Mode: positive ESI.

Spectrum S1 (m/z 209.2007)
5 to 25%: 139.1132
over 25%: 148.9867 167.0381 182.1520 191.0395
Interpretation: Likely siloxane background ion. A better scan would help confirm this. (p = 0.93). Eluted at 1819 s.

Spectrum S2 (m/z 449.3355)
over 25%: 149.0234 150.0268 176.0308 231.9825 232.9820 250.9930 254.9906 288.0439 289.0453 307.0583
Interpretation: Best ion formula, uncertain: C26H45N2O4+. A better scan would help confirm this. Eluted at 1830 s.

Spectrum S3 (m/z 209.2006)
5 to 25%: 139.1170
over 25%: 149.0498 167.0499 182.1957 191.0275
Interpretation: Likely siloxane background ion. A better scan would help confirm this. (p = 0.91). Eluted at 1832 s.

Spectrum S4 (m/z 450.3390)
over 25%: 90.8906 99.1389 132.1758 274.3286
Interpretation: Best ion formula, uncertain: C26H45N2O4+. What was isolated is the M+1 isotope of that ion. Eluted at 1846 s.

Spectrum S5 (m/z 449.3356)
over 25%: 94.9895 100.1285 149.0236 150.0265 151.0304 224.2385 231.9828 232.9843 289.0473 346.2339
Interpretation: Best ion formula, uncertain: C26H45N2O4+. Eluted at 1850 s.

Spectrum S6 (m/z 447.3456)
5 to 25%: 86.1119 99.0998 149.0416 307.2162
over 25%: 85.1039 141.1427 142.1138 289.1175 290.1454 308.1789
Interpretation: Best ion formula, uncertain: C28H47O4+. A better scan would help confirm this. Some main peaks are unassigned, so the spectrum may be mixed. Eluted at 1855 s.

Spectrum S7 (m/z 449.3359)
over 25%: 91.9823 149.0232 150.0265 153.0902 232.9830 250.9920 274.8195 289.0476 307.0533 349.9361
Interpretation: Best ion formula, uncertain: C26H45N2O4+. A better scan would help confirm this. Eluted at 1863 s.

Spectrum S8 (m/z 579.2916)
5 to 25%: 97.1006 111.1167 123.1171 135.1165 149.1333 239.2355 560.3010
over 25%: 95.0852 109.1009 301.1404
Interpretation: Best ion formula, uncertain: C32H44NaO8+. (p = 0.59). Eluted at 1866 s.
Assigned peaks: 95.0852 = C7H11+; 97.1006 = C7H13+; 109.1009 = C8H13+; 111.1167 = C8H15+; 123.1171 = C9H15+; 135.1165 = C10H15+; 149.1333 = C11H17+; 301.1404 = C16H22NaO4+

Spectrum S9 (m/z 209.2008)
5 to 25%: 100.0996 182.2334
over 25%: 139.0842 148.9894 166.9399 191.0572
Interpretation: Likely siloxane background ion. A better scan would help confirm this. (p = 0.91). Eluted at 1873 s.

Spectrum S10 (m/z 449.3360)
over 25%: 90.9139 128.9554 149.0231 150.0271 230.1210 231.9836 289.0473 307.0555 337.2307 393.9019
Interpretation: Best ion formula, uncertain: C26H45N2O4+. A better scan would help confirm this. Eluted at 1876 s.

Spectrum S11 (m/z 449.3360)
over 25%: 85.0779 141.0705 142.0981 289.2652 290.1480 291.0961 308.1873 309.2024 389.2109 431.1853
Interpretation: Best ion formula, uncertain: C26H45N2O4+. A better scan would help confirm this. Some main peaks are unassigned, so the spectrum may be mixed. Eluted at 1877 s.

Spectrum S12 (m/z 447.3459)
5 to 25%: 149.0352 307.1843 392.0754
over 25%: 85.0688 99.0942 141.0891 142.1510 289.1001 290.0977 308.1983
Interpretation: Best ion formula, uncertain: C28H47O4+. A better scan would help confirm this. Some main peaks are unassigned, so the spectrum may be mixed. Eluted at 1880 s.

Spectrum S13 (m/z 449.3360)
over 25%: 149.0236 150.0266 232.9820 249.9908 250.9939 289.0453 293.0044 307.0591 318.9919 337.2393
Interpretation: Best ion formula, uncertain: C26H45N2O4+. A better scan would help confirm this. Eluted at 1888 s.

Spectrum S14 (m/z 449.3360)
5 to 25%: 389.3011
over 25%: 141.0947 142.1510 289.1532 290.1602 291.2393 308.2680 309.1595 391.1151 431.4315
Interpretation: Best ion formula, uncertain: C26H45N2O4+. A better scan would help confirm this. Some main peaks are unassigned, so the spectrum may be mixed. Eluted at 1889 s.

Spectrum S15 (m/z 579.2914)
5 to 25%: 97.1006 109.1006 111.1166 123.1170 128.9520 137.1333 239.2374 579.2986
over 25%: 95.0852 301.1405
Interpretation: Best ion formula, uncertain: C32H44NaO8+. (p = 0.59). Eluted at 1889 s.
Assigned peaks: 95.0852 = C7H11+; 97.1006 = C7H13+; 109.1006 = C8H13+; 111.1166 = C8H15+; 123.1170 = C9H15+; 239.2374 = C16H31O+; 301.1405 = C16H22NaO4+; 579.2986 = C32H44NaO8+ (precursor)

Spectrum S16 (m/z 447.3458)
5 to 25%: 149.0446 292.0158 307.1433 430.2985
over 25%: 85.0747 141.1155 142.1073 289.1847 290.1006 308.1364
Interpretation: Best ion formula, uncertain: C28H47O4+. A better scan would help confirm this. Some main peaks are unassigned, so the spectrum may be mixed. Eluted at 1892 s.

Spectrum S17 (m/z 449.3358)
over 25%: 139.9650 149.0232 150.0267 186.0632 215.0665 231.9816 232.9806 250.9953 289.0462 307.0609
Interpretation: Best ion formula, uncertain: C26H45N2O4+. Eluted at 1900 s.

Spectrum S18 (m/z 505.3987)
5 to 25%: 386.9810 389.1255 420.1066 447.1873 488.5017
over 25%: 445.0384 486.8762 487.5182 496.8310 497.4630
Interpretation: Best ion formula, uncertain: C30H53N2O4+. A better scan would help confirm this. Some main peaks are unassigned, so the spectrum may be mixed. Eluted at 1902 s.

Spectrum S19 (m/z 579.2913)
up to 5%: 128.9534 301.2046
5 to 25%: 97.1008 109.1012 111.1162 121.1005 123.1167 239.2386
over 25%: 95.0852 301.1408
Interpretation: Best ion formula, uncertain: C32H44NaO8+. (p = 0.59). Eluted at 1903 s.
Assigned peaks: 95.0852 = C7H11+; 97.1008 = C7H13+; 109.1012 = C8H13+; 111.1162 = C8H15+; 121.1005 = C9H13+; 123.1167 = C9H15+; 301.1408 = C16H22NaO4+

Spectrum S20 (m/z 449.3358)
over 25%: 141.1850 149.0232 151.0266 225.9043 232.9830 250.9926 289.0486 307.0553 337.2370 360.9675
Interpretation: Best ion formula, uncertain: C26H45N2O4+. A better scan would help confirm this. Eluted at 1912 s.

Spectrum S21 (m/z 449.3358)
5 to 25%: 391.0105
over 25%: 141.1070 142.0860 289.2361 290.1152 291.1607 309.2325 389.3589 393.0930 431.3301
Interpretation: Best ion formula, uncertain: C26H45N2O4+. Eluted at 1913 s.

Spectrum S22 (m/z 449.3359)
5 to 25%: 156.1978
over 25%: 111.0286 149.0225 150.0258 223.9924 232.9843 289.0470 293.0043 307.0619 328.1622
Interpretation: Best ion formula, uncertain: C26H45N2O4+. A better scan would help confirm this. Eluted at 1925 s.

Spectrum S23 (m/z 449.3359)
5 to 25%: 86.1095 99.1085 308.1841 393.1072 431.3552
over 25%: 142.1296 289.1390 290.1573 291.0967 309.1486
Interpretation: Best ion formula, uncertain: C26H45N2O4+. A better scan would help confirm this. Some main peaks are unassigned, so the spectrum may be mixed. Eluted at 1926 s.

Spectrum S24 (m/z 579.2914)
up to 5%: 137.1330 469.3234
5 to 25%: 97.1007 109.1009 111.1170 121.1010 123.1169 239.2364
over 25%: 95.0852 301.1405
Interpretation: Best ion formula, uncertain: C32H44NaO8+. (p = 0.59). Eluted at 1927 s.
Assigned peaks: 95.0852 = C7H11+; 97.1007 = C7H13+; 109.1009 = C8H13+; 111.1170 = C8H15+; 121.1010 = C9H13+; 123.1169 = C9H15+; 137.1330 = C10H17+; 239.2364 = C16H31O+; 301.1405 = C16H22NaO4+

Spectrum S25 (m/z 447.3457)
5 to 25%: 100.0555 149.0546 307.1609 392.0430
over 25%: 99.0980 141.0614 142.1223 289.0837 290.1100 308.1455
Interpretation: Best ion formula, uncertain: C28H47O4+. A better scan would help confirm this. Some main peaks are unassigned, so the spectrum may be mixed. Eluted at 1929 s.

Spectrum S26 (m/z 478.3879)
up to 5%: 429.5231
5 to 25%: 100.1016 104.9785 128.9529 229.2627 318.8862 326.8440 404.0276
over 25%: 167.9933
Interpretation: Best ion formula, uncertain: C29H52NO4+. A better scan would help confirm this. Some main peaks are unassigned, so the spectrum may be mixed. Eluted at 1936 s.

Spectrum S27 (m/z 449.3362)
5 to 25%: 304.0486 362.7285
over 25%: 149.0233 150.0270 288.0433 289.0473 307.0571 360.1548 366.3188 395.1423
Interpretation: Best ion formula, uncertain: C26H45N2O4+. A better scan would help confirm this. Eluted at 1938 s.

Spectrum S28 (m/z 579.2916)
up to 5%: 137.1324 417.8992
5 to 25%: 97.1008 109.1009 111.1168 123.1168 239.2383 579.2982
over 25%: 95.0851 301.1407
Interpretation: Best ion formula, uncertain: C32H44NaO8+. (p = 0.59). Eluted at 1940 s.
Assigned peaks: 95.0851 = C7H11+; 97.1008 = C7H13+; 109.1009 = C8H13+; 111.1168 = C8H15+; 123.1168 = C9H15+; 137.1324 = C10H17+; 301.1407 = C16H22NaO4+; 579.2982 = C32H44NaO8+ (precursor)

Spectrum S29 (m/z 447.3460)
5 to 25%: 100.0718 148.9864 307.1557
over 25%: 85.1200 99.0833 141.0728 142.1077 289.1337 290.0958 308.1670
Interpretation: Best ion formula, uncertain: C28H47O4+. A better scan would help confirm this. Some main peaks are unassigned, so the spectrum may be mixed. Eluted at 1942 s.

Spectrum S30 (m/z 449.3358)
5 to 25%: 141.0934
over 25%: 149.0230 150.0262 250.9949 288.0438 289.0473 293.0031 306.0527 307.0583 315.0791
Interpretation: Best ion formula, uncertain: C26H45N2O4+. A better scan would help confirm this. Eluted at 1950 s.

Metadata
Organism: Homo sapiens
Study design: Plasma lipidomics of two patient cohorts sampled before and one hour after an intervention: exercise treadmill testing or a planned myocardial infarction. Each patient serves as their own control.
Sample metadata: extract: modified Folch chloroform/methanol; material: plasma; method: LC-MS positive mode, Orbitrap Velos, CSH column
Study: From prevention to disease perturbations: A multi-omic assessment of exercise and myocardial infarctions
